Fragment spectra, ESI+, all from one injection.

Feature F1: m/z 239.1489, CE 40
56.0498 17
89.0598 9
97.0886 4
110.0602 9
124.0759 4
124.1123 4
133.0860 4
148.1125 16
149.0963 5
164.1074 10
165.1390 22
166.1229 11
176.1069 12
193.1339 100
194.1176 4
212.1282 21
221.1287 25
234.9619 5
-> Low-mass fragments fit 166.1229 C10H16NO+, 165.1390 C10H17N2+, 164.1074 C10H14NO+, 110.0602 C6H8NO+, 89.0598 C4H9O2+, 56.0498 C3H6N+. The spectrum may be mixed. Elutes at 707 s.

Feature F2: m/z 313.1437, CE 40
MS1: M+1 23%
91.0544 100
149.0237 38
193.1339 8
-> Likely Benzyl butyl phthalate, CCCCOC(=O)c1ccccc1C(=O)OCc1ccccc1 or a close isomer (C19H20O4, [M+H]+). Class: Benzene and substituted derivatives. Elutes at 707 s.
Candidates for C19H20O4 [M+H]+, with the chance of each: Benzyl butyl phthalate, CCCCOC(=O)c1ccccc1C(=O)OCc1ccccc1 0.86 | something else 0.14
Fragment ions: 91.0544: C7H7+ | 149.0237: C8H5O3+

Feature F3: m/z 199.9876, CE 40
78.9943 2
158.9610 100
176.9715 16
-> Best ion formula, uncertain: C3H8NO5P2+. Elutes at 707 s.
Fragment ions: 158.9610: CH5O5P2+ loss of C2H3N

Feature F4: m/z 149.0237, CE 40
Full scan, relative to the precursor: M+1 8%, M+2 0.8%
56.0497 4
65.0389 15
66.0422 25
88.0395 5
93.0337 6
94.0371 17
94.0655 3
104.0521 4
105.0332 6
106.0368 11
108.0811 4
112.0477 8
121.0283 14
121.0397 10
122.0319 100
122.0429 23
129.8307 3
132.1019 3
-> Best ion formula, uncertain: C8H5O3+. Much of the strong signal is not assigned to this ion. Elutes at 707 s.

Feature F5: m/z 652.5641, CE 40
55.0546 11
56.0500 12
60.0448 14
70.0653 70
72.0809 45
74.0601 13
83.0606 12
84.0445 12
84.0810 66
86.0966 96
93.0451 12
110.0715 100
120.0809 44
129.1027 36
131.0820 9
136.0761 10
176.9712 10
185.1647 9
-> Ranked ion formulas (unconfirmed): C38H74N3O5+ 0.57. If C38H74N3O5+: peaks explained: 185.1647 C10H21N2O+, 136.0761 C8H10NO+, 131.0820 C5H11N2O2+, 129.1027 C6H13N2O+, 120.0809 C8H10N+, 110.0715 C5H8N3+, 93.0451 C5H5N2+, 86.0966 C5H12N+, 84.0810 C5H10N+, 84.0445 C4H6NO+, 83.0606 C4H7N2+, 74.0601 C3H8NO+, 72.0809 C4H10N+, 70.0653 C4H8N+, 60.0448 C2H6NO+, 56.0500 C3H6N+, 55.0546 C4H7+. Elutes at 709 s.

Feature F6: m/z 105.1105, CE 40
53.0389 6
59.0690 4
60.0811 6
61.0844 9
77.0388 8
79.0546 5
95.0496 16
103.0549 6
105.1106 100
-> Ion formula C5H14NO+; adduct and structure open. The selected precursor is its M+1 isotope peak. The spectrum may be mixed. Elutes at 709 s.

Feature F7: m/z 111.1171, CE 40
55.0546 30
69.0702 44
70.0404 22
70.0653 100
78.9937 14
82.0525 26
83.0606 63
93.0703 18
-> Precursor loses C3H6 to 69.0702, C4H8 to 55.0546. Low-mass fragments fit 69.0702 C5H9+, 55.0546 C4H7+. The spectrum may be mixed. Elutes at 710 s.

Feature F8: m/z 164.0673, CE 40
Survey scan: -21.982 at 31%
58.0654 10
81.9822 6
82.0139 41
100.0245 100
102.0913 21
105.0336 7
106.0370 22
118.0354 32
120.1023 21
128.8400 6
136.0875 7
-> Likely magnesium adduct ion: MgC6H10N3O+. Elutes at 711 s.

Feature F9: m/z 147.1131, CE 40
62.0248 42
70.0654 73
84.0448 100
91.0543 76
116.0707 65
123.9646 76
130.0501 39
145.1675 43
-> Ion formula C6H15N2O2+; adduct and structure open. The spectrum may be mixed. Elutes at 711 s.

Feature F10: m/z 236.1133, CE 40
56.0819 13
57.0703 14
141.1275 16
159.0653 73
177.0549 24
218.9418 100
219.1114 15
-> Ion formula C9H18NO6+; adduct and structure open. A better scan would help confirm this. The spectrum may be mixed. Elutes at 712 s.

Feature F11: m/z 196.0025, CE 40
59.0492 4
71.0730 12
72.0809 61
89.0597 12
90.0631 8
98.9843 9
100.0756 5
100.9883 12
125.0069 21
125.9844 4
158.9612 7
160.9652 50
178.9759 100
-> Likely inorganic or metal-containing ion. The spectrum may be mixed. Elutes at 712 s.

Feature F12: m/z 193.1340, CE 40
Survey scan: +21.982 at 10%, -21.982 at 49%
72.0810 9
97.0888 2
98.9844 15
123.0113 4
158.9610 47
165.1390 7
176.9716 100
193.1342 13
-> Best ion formula, uncertain: C11H17N2O+. The call may need more than this one scan. Much of the strong signal is not assigned to this ion. Elutes at 712 s.

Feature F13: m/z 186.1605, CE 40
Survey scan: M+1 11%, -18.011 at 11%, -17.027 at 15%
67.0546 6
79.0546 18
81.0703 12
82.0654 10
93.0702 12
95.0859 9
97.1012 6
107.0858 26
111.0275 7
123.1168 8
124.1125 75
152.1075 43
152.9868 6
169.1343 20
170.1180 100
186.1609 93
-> Precursor loses NH3 to 169.1343. Low-mass fragments fit 169.1343 C9H17N2O+, 124.1125 C8H14N+, 97.1012 C7H13+, 95.0859 C7H11+, 82.0654 C5H8N+, 81.0703 C6H9+, 67.0546 C5H7+. Elutes at 713 s.

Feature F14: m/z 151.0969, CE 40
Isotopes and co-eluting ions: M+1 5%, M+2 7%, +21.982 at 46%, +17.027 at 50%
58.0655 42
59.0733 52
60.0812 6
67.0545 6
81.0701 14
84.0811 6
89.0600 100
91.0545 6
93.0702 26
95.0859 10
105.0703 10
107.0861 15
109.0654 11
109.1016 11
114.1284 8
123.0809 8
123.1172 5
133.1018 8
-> [M+H]+ of C6H14O4; best candidate, uncertain: Triethylene glycol, OCCOCCOCCO. Elutes at 715 s.

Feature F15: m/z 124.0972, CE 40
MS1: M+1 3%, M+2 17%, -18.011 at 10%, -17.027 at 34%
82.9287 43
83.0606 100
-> Best ion formula, uncertain: C4H14NO3+. This ion alone may not settle the call. Elutes at 715 s.

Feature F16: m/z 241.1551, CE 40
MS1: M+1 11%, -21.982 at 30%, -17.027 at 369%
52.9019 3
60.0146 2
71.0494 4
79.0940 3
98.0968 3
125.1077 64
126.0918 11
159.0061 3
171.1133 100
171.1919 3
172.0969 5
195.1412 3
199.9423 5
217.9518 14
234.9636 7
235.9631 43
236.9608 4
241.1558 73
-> Best ion formula, uncertain: C12H21N2O3+. Elutes at 715 s.
Fragment ions: 71.0494: C4H7O+ | 125.1077: C7H13N2+ | 126.0918: C7H12NO+ | 171.1133: C8H15N2O2+ loss of C4H6O | 172.0969: C8H14NO3+ loss of C4H7N | 241.1558: C12H21N2O3+ (precursor)

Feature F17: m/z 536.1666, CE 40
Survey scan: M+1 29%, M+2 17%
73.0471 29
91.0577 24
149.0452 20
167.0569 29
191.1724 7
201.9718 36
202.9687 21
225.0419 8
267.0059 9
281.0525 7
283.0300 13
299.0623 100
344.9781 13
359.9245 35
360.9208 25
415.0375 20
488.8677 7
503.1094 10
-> Likely siloxane background ion. Elutes at 715 s.

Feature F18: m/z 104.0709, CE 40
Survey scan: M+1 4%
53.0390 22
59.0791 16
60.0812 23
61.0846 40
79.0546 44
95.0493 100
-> Best ion formula, uncertain: C4H10NO2+. A better scan would help confirm this. Much of the strong signal is not assigned to this ion. Elutes at 716 s.

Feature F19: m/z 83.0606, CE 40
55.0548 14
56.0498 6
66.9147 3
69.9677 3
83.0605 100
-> Likely formula C4H6N2 ([M+H]+, ion C4H7N2+). Elutes at 717 s.

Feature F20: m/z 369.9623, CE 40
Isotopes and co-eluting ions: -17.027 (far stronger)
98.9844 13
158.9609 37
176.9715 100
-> Likely inorganic or metal-containing ion. Elutes at 717 s.

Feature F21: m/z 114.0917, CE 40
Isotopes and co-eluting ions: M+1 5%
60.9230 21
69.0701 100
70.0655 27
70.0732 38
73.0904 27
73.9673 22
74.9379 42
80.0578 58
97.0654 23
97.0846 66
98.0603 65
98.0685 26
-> Likely formula C6H11NO ([M+H]+, ion C6H12NO+). Much of the strong signal is not assigned to this ion. Elutes at 719 s.

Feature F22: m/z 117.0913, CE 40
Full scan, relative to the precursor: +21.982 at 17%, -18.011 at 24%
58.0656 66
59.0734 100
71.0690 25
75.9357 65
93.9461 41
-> Best ion formula, uncertain: C6H13O2+. Much of the strong signal is not assigned to this ion. Elutes at 719 s.

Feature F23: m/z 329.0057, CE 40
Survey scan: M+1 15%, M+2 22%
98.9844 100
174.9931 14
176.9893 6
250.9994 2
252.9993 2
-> Ranked ion formulas (unconfirmed): C6H11N4O8P2+ 0.12. Elutes at 720 s.

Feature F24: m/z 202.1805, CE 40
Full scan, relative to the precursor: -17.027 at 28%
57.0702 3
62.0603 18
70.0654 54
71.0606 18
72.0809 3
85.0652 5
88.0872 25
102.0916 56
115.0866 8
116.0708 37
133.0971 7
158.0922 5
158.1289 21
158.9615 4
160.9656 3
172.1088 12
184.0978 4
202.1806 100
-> Tentatively 4-Hydroxy-1-(2-hydroxyethyl)-2,2,6,6-tetramethylpiperidine, CC1(C)CC(O)CC(C)(C)N1CCO or a related isomer (C11H23NO2, [M+H]+). Elutes at 720 s.
Candidates for C11H23NO2 [M+H]+, with the chance of each: 4-Hydroxy-1-(2-hydroxyethyl)-2,2,6,6-tetramethylpiperidine, CC1(C)CC(O)CC(C)(C)N1CCO 0.44 | 1-hydroxy-2,2,6-trimethyl-6-propylpiperidin-4-ol, CCCC1(C)CC(O)CC(C)(C)N1O 0.05 | 1-(2-hydroxyethyl)-2,2,5,5-tetramethylpiperidin-4-ol, CC1(C)CN(CCO)C(C)(C)CC1O 0.04 | 1-(methoxymethyl)-2,2,6,6-tetramethylpiperidin-4-ol, COCN1C(C)(C)CC(O)CC1(C)C 0.04 | something else 0.43
Fragment ions: 57.0702: C4H9+ | 62.0603: C2H8NO+ | 70.0654: C4H8N+ | 72.0809: C4H10N+ | 85.0652: C5H9O+ | 102.0916: C5H12NO+ | 116.0708: C5H10NO2+ loss of C6H14 | 202.1806: C11H24NO2+ (precursor)

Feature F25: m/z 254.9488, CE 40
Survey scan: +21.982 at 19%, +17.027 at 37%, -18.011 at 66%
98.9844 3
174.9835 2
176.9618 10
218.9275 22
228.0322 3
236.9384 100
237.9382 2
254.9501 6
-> Likely inorganic or metal-containing ion. Elutes at 720 s.

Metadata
Acquired on: Thermo Q Exactive HF-X Orbitrap
This injection: run type: pooled QC; method: positive ion data-dependent MS/MS; chromatography: HILIC; SeQuant ZIC- pHILIC (150 x 2.1mm,5um); material: Blood (serum)
Study: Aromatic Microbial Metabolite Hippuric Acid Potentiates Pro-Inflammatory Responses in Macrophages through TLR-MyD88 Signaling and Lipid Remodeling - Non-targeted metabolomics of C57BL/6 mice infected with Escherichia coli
